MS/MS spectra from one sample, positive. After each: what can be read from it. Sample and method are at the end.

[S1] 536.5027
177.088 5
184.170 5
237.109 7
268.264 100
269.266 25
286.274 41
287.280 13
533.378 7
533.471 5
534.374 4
Likely formula C34H65NO3 ([M+H]+, ion C34H66NO3+). A better scan would help confirm this. Estimated probability 0.73. RT = 7.5 min.
Annotated peaks: 184.170: C11H22NO+; 268.264: C17H34NO+; 286.274: C17H36NO2+

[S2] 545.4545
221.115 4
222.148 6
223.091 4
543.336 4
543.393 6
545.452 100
Ion formula C33H62NaO4+; adduct and structure open. This ion alone may not settle the call. RT = 7.5 min

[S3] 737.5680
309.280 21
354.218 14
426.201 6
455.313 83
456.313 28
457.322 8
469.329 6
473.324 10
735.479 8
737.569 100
Likely formula C45H78O6 ([M+Na]+, ion C45H78NaO6+). This ion alone may not settle the call. Estimated probability 0.71. RT = 7.5 min.
Annotated peaks: 354.218: C23H30O3+•; 455.313: C27H44NaO4+; 469.329: C28H46NaO4+; 737.569: C45H78NaO6+ (precursor)

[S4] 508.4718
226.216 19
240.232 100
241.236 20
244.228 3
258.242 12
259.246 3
Tentative composition C32H62NO3+. A better scan would help confirm this. Estimated probability 0.79. RT = 7.6 min.
Annotated peaks: 226.216: C14H28NO+; 240.232: C15H30NO+; 258.242: C15H32NO2+

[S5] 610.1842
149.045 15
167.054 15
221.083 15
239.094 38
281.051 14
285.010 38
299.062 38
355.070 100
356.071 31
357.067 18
Small ions: 149.045 C5H9O5+. RT = 7.6 min

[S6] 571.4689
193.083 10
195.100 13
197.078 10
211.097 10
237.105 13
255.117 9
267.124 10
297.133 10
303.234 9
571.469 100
Ion formula C35H64NaO4+; adduct and structure open. This ion alone may not settle the call. RT = 7.7 min

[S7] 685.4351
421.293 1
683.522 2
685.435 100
Tentative composition C42H63NaO4P+. This ion alone may not settle the call. RT = 7.7 min

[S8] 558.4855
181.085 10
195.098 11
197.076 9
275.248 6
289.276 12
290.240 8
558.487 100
Ion formula C34H65NNaO3+; adduct and structure open. This ion alone may not settle the call. RT = 8.0 min

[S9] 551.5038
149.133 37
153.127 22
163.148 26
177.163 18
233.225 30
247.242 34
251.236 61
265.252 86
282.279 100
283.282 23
Ion formula C35H67O4+; adduct and structure open. Class: Fatty Acyls. Estimated probability 0.97. RT = 8.0 min.
Annotated peaks: 153.127: C10H17O+; 163.148: C12H19+; 177.163: C13H21+; 233.225: C17H29+; 247.242: C18H31+; 251.236: C17H31O+; 265.252: C18H33O+

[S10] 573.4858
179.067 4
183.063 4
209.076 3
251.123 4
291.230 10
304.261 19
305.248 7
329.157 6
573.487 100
Ion formula C35H66NaO4+; adduct and structure open. This ion alone may not settle the call. RT = 8.0 min

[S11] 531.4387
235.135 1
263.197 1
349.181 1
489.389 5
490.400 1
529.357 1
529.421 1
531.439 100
Candidate ion formulas, none certain: C32H60NaO4+ (score 0.11, explains 66%). RT = 8.1 min

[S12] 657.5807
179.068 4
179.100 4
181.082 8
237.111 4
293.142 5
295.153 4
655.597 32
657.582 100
Tentative composition C41H78NaO4+. This ion alone may not settle the call. RT = 8.5 min

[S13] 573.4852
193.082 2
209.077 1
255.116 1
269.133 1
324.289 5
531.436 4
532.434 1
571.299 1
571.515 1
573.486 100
Ion formula C35H66NaO4+; adduct and structure open. This ion alone may not settle the call. RT = 8.7 min

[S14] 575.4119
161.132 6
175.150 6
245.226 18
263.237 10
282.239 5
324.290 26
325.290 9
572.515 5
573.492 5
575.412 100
Not annotated. RT = 8.9 min

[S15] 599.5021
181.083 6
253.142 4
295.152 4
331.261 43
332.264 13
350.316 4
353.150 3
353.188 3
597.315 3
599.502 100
Likely formula C37H68O4 ([M+Na]+, ion C37H68NaO4+). This ion alone may not settle the call. Estimated probability 0.73. RT = 8.9 min.
Annotated peaks: 181.083: C8H14NaO3+; 331.261: C20H36NaO2+; 599.502: C37H68NaO4+ (precursor)

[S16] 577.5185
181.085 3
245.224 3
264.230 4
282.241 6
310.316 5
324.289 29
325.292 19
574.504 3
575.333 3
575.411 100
Ion formula C37H69O4+; adduct and structure open. A better scan would help confirm this. Much of the strong signal is not assigned to this ion. RT = 8.9 min

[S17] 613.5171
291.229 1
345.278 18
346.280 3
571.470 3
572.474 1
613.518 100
Likely formula C38H70O4 ([M+Na]+, ion C38H70NaO4+). A better scan would help confirm this. Estimated probability 0.90. RT = 9.2 min.
Annotated peaks: 291.229: C17H32NaO2+; 345.278: C23H37O2+; 571.470: C35H64NaO4+ loss of C3H6; 613.518: C38H70NaO4+ (precursor)
Chance of each structure for C38H70O4 [M+Na]+: 0.40 Polyoxyethylene dioleate, CCCCCCCCC=CCCCCCCCC(=O)OCCOC(=O)CCCCCCCC=CCCCCCCCC; 0.05 Coixenolide, CCCCCCC=CCCCCCCCCCC(=O)OC(C)C(C)OC(=O)CCCCCCCC=CCCCCCC; 0.55 other

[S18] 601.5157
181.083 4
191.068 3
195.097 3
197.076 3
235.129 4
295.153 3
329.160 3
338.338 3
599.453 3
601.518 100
Ion formula C37H70NaO4+; adduct and structure open. This ion alone may not settle the call. RT = 9.4 min

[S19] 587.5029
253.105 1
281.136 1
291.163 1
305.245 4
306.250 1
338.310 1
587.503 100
Tentative composition C36H68NaO4+. A better scan would help confirm this. RT = 9.6 min

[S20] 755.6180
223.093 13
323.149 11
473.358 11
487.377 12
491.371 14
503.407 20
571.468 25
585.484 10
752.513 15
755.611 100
Tentative composition C46H84NaO6+. A better scan would help confirm this. Estimated probability 0.72. RT = 9.7 min.
Annotated peaks: 223.093: C10H16NaO4+; 473.358: C28H50NaO4+; 487.377: C31H51O4+; 571.468: C35H64NaO4+; 585.484: C36H66NaO4+; 755.611: C46H84NaO6+ (precursor)

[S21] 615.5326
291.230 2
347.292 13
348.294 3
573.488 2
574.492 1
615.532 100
Tentative composition C38H72NaO4+. A better scan would help confirm this. Estimated probability 0.80. RT = 9.8 min.
Annotated peaks: 347.292: C21H40NaO2+; 615.532: C38H72NaO4+ (precursor)

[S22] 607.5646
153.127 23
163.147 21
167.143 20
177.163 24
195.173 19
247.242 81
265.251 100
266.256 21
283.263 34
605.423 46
Tentative composition C39H75O4+. Estimated probability 0.68. RT = 10.4 min.
Annotated peaks: 153.127: C10H17O+; 167.143: C11H19O+; 177.163: C13H21+; 195.173: C13H23O+; 247.242: C18H31+; 283.263: C18H35O2+

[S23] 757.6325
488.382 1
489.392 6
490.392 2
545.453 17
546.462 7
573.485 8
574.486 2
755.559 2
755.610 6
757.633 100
Tentative composition C46H86NaO6+. RT = 10.5 min.
Annotated peaks: 489.392: C29H54NaO4+; 545.453: C33H62NaO4+; 573.485: C35H66NaO4+; 757.633: C46H86NaO6+ (precursor)

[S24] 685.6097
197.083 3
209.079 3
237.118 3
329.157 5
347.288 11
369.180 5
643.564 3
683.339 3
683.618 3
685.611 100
Tentative composition C43H82NaO4+. A better scan would help confirm this. RT = 10.5 min

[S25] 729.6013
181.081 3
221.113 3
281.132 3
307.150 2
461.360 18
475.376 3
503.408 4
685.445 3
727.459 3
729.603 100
Tentative composition C46H81O6+. A better scan would help confirm this. RT = 11.0 min

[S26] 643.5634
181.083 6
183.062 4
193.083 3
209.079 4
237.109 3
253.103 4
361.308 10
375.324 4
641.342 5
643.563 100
Ion formula C40H76NaO4+; adduct and structure open. A better scan would help confirm this. RT = 11.0 min

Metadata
Instrument: maXis
Study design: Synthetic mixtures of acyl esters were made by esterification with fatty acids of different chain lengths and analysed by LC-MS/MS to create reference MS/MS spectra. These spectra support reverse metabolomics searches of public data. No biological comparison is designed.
Sample: material: synthetic acyl ester mixture with fatty acid C17:1; run type: standard; method: LC-MS/MS, maXis Q-ToF, positive mode
Project: Synthetic mixtures of acyl esters
Tags: acyl esters, lipid
Repository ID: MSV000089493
